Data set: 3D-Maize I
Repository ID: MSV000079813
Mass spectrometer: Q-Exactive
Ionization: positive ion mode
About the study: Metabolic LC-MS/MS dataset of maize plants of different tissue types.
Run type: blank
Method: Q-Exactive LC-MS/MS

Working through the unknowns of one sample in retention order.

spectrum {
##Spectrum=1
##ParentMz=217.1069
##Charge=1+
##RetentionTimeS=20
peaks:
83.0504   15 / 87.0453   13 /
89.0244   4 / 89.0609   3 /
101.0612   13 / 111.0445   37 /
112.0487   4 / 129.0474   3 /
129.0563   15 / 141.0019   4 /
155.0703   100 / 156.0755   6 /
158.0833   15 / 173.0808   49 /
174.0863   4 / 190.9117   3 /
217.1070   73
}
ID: Ion formula probably C9H14N4NaO+. A better scan would help confirm this.

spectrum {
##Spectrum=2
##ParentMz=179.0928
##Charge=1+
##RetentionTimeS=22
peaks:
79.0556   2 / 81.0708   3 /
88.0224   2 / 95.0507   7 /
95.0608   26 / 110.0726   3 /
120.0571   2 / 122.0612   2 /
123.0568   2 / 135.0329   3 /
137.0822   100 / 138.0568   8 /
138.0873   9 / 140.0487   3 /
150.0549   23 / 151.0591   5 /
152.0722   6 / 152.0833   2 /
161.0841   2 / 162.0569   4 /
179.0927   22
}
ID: Ion formula probably C8H11N4O+. Confidence 0.71.
Annotated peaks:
m/z 95.0608 C5H7N2+ (loss of C3H4N2O)
m/z 137.0822 C6H9N4+ (loss of C2H2O)
m/z 150.0549 C6H6N4O+•
m/z 179.0927 precursor

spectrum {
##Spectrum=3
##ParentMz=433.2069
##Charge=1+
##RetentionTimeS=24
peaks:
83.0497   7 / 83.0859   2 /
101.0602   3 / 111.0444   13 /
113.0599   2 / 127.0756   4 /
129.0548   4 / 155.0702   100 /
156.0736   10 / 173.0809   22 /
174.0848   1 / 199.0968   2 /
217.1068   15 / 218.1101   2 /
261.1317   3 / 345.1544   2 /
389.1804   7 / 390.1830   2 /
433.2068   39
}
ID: [M+H]+ of C20H32O10; best candidate, uncertain: 1,4,7,14,17,20-hexaoxacyclohexacosane-8,13,21,26-tetrone, O=C1CCCCC(=O)OCCOCCOC(=O)CCCCC(=O)OCCOCCO1. Class: Carboxylic acids and derivatives. Confidence 0.67.
Annotated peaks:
m/z 83.0497 C5H7O+
m/z 111.0444 C6H7O2+
m/z 127.0756 C7H11O2+
m/z 129.0548 C6H9O3+
m/z 155.0702 C8H11O3+
m/z 173.0809 C8H13O4+
m/z 433.2068 precursor
Chance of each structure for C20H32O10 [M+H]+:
1,4,7,14,17,20-hexaoxacyclohexacosane-8,13,21,26-tetrone, O=C1CCCCC(=O)OCCOCCOC(=O)CCCCC(=O)OCCOCCO1, p=0.67
none of these, p=0.33

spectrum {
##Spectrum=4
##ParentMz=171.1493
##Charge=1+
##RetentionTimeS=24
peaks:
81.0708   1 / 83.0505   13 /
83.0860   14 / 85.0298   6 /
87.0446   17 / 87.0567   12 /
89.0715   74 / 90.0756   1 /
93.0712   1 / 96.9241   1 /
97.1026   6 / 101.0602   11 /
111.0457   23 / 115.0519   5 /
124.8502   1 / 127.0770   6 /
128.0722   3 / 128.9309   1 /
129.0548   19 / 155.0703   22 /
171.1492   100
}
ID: Ion formula probably C9H19N2O+.

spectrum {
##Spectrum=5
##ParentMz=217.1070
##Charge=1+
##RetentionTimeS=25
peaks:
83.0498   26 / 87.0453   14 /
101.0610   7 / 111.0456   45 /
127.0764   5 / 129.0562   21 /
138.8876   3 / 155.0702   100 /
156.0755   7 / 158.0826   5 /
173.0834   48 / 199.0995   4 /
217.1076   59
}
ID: Ion formula probably C9H14N4NaO+. A better scan would help confirm this.

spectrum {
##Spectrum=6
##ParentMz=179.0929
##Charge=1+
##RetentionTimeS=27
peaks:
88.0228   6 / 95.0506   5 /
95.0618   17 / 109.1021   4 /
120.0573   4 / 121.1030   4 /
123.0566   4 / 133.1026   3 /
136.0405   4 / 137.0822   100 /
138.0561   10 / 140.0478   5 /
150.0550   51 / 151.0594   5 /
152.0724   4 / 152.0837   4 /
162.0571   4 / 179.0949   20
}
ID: Ion formula probably C8H11N4O+. Confidence 0.71.
Annotated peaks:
m/z 137.0822 C6H9N4+ (loss of C2H2O)
m/z 150.0550 C6H6N4O+•
m/z 179.0949 precursor

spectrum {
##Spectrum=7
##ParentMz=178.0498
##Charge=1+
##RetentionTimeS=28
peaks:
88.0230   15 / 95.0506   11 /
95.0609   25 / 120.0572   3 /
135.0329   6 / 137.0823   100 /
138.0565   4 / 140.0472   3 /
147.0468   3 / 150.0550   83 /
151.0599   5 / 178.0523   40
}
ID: Ion formula probably C9H8NO3+. Some main peaks are unassigned, so the spectrum may be mixed.

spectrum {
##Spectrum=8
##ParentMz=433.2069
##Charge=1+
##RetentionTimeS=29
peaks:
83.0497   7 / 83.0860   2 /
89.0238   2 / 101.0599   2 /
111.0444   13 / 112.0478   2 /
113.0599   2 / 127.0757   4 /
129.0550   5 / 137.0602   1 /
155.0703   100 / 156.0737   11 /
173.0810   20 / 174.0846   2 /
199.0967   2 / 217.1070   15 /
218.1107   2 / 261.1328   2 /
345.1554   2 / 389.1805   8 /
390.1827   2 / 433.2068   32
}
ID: [M+H]+ of C20H32O10; best candidate, uncertain: 1,4,7,14,17,20-hexaoxacyclohexacosane-8,13,21,26-tetrone, O=C1CCCCC(=O)OCCOCCOC(=O)CCCCC(=O)OCCOCCO1. Class: Carboxylic acids and derivatives. Confidence 0.67.
Annotated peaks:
m/z 83.0497 C5H7O+
m/z 111.0444 C6H7O2+
m/z 129.0550 C6H9O3+
m/z 155.0703 C8H11O3+
m/z 173.0810 C8H13O4+
m/z 217.1070 C10H17O5+
m/z 389.1805 C18H29O9+ (loss of C2H4O)
m/z 433.2068 precursor
Chance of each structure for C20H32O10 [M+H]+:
1,4,7,14,17,20-hexaoxacyclohexacosane-8,13,21,26-tetrone, O=C1CCCCC(=O)OCCOCCOC(=O)CCCCC(=O)OCCOCCO1, p=0.67
none of these, p=0.33

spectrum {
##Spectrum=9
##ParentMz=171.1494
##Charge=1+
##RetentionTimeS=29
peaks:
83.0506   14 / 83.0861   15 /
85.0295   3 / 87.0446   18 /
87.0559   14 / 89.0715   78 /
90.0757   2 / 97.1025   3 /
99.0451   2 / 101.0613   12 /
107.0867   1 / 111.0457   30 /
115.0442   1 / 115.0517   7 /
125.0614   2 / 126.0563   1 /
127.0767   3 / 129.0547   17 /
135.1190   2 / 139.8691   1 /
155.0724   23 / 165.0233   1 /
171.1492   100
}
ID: Ion formula probably C9H19N2O+.

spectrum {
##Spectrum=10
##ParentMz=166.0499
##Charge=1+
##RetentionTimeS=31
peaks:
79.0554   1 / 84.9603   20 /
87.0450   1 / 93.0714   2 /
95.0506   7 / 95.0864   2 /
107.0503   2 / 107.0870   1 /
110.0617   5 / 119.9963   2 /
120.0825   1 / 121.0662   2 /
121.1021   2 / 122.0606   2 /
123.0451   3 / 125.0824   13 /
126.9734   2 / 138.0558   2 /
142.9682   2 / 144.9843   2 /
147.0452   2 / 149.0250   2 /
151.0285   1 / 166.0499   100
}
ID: Ion formula probably C8H8NO3+.

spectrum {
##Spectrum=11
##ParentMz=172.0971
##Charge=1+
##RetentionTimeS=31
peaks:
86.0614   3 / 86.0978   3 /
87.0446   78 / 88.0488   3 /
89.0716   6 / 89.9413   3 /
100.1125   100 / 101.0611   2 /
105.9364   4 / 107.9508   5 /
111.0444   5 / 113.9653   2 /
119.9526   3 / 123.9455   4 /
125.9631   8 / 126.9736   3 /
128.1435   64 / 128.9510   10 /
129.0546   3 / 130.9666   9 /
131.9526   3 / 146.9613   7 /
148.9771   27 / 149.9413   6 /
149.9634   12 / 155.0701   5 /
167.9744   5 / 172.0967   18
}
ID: Likely formula C8H13NO3 ([M+H]+, ion C8H14NO3+). Confidence 0.72.
Annotated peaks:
m/z 87.0446 C4H7O2+ (loss of C4H7NO)
m/z 100.1125 C6H14N+ (loss of C2O3)
m/z 111.0444 C6H7O2+ (loss of C2H7NO)
m/z 155.0701 C8H11O3+ (loss of NH3)
m/z 172.0967 precursor

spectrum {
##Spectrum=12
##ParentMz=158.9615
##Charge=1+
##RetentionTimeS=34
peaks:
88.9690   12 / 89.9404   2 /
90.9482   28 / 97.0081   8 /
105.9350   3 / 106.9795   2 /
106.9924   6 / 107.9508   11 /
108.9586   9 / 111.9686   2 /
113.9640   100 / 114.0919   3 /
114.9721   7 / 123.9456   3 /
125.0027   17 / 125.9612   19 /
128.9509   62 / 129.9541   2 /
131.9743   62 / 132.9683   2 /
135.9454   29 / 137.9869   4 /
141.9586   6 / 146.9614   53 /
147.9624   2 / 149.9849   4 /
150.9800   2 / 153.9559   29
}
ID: Reads as inorganic or metal-containing ion. Confidence 0.80.

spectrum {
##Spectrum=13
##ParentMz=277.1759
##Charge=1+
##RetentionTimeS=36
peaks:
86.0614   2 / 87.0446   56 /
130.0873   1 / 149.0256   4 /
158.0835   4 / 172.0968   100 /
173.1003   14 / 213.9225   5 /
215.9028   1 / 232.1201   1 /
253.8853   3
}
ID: Ion formula probably C12H25N2O5+. Confidence 0.90.
Annotated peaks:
m/z 87.0446 C4H7O2+
m/z 172.0968 C8H14NO3+

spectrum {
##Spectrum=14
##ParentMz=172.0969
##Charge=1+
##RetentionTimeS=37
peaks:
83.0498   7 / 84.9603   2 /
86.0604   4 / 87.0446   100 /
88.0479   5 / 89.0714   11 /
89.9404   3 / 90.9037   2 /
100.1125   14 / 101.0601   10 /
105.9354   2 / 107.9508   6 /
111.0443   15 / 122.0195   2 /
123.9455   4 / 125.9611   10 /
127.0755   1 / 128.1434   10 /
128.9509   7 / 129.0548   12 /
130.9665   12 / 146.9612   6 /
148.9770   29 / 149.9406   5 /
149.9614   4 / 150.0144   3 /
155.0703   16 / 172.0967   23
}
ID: Ion formula probably C8H14NO3+. Confidence 0.80.
Annotated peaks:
m/z 83.0498 C5H7O+ (loss of C3H7NO2)
m/z 86.0604 C4H8NO+ (loss of C4H6O2)
m/z 87.0446 C4H7O2+ (loss of C4H7NO)
m/z 100.1125 C6H14N+ (loss of C2O3)
m/z 101.0601 C5H9O2+ (loss of C3H5NO)
m/z 111.0443 C6H7O2+ (loss of C2H7NO)
m/z 129.0548 C6H9O3+ (loss of C2H5N)
m/z 155.0703 C8H11O3+ (loss of NH3)
m/z 172.0967 precursor

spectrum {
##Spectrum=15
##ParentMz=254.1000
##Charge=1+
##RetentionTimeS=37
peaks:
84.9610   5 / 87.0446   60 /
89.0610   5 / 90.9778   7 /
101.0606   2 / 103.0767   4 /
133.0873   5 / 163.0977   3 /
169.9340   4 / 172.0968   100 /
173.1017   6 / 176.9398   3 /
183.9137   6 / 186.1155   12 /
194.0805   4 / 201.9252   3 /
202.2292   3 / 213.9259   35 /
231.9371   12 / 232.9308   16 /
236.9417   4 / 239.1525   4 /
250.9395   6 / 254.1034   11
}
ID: Likely formula C10H17NO5 ([M+Na]+, ion C10H17NNaO5+). A better scan would help confirm this. Confidence 0.71.
Annotated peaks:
m/z 87.0446 C4H7O2+
m/z 89.0610 C4H9O2+
m/z 133.0873 C6H13O3+
m/z 172.0968 C8H14NO3+ (loss of C2H3NaO2)
m/z 254.1034 precursor
Chance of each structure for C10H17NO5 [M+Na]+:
2-[acetyl(2-acetyloxyethyl)amino]ethyl acetate, CC(=O)OCCN(CCOC(C)=O)C(C)=O, p=0.29
none of these, p=0.71

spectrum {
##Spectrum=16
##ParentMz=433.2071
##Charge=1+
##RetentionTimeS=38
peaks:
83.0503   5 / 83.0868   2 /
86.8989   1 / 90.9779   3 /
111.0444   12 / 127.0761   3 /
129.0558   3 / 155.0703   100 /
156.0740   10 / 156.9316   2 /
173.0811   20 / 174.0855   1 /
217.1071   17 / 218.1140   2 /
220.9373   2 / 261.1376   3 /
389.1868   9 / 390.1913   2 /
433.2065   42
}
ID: [M+H]+ of C20H32O10; best candidate, uncertain: 1,4,7,14,17,20-hexaoxacyclohexacosane-8,13,21,26-tetrone, O=C1CCCCC(=O)OCCOCCOC(=O)CCCCC(=O)OCCOCCO1. Class: Carboxylic acids and derivatives. Confidence 0.67.
Annotated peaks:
m/z 83.0503 C5H7O+
m/z 111.0444 C6H7O2+
m/z 155.0703 C8H11O3+
m/z 173.0811 C8H13O4+
m/z 217.1071 C10H17O5+
m/z 433.2065 precursor
Chance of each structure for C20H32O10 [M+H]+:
1,4,7,14,17,20-hexaoxacyclohexacosane-8,13,21,26-tetrone, O=C1CCCCC(=O)OCCOCCOC(=O)CCCCC(=O)OCCOCCO1, p=0.67
none of these, p=0.33

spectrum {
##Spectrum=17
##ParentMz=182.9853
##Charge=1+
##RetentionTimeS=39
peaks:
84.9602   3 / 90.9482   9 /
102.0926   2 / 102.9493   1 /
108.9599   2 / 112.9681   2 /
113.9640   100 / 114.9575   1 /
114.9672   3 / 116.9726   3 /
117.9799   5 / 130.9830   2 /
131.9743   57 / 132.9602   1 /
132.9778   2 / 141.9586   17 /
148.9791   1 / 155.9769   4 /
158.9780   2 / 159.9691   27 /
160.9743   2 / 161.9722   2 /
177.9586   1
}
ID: Reads as inorganic or metal-containing ion. Confidence 0.80.

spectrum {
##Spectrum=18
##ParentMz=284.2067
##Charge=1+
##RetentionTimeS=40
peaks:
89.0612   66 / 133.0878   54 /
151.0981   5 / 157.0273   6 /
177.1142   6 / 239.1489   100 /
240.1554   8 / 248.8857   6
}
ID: Ion formula probably C12H30NO6+. A better scan would help confirm this.

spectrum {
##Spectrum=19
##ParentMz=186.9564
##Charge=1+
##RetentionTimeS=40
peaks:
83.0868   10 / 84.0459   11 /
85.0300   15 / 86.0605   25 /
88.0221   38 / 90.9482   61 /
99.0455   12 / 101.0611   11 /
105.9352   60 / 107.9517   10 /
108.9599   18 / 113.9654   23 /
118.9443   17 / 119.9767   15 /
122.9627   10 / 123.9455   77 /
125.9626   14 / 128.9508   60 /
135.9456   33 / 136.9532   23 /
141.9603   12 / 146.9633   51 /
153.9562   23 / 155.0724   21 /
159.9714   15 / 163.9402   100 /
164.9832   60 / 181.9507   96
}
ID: Reads as inorganic or metal-containing ion. Confidence 0.80.
